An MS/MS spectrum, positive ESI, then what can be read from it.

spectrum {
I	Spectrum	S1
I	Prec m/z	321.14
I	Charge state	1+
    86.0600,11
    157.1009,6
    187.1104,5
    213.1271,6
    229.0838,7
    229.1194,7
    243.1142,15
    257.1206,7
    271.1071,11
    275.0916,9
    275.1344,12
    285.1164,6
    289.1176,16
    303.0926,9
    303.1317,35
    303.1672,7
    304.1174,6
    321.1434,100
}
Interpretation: Fragments with one fitting formula: 157.1009 C12H13+, 86.0600 C4H8NO+. No confident formula. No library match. Observed at 203 s.
